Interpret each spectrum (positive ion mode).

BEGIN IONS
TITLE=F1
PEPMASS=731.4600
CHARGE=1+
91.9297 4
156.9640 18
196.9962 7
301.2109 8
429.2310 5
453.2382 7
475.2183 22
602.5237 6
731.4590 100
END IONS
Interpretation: Tentative composition C40H69NaO8P+. A better scan would help confirm this. It comes off at 7.7 min.

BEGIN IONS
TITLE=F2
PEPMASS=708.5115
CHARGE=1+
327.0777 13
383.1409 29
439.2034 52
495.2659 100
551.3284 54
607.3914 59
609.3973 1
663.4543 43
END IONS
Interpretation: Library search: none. Tentative formulas, best first: C44H71NO4P+ (score 0.11, explains 100%). Neutral losses: C2H7N to 663.4543. It comes off at 7.7 min.

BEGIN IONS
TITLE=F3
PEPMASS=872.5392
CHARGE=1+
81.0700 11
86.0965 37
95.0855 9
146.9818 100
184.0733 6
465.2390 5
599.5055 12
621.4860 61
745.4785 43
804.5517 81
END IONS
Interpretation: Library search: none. Formula: undetermined. By mass alone: 95.0855 C7H11+, 86.0965 C5H12N+, 81.0700 C6H9+. It comes off at 7.7 min.

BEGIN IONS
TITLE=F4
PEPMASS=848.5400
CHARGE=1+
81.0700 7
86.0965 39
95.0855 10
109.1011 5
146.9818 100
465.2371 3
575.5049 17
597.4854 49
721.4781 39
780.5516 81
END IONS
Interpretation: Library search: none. Formula: undetermined. By mass alone: 95.0855 C7H11+, 86.0965 C5H12N+, 81.0700 C6H9+. It comes off at 7.7 min.

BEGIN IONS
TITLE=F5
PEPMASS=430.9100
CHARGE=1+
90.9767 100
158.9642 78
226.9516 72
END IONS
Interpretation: Reads as inorganic or metal-containing ion. Estimated probability 0.80. It comes off at 7.7 min.

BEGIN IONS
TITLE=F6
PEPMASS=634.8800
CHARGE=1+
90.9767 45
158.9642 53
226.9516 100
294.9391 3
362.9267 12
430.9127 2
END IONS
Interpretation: Reads as inorganic or metal-containing ion. Estimated probability 0.80. It comes off at 7.7 min.

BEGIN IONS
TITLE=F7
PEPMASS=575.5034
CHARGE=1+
79.0545 8 C6H7+
81.0701 50 C6H9+
83.0857 21 C6H11+
85.1013 18 C6H13+
95.0855 52 C7H11+
97.1011 8 C7H13+
109.1013 20 C8H13+
123.1168 13 C9H15+
263.2370 8 C18H31O+
575.5035 100 C37H67O4+ precursor
END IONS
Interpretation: The ion is C37H67O4+. A better scan would help confirm this. Estimated probability 0.97. It comes off at 7.7 min.

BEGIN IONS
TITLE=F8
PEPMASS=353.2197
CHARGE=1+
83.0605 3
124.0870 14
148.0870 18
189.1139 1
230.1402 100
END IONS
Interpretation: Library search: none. Formula: undetermined. By mass alone: 148.0870 C8H10N3+, 124.0870 C6H10N3+. It comes off at 7.7 min.

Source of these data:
Sample origin: Zea mays
Instrument: Q-Exactive
Preparation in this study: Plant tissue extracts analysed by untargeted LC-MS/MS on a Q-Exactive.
Time: time point T3
Treatment: uninoculated control
Material: root
Title: Corn Time Laps II
MassIVE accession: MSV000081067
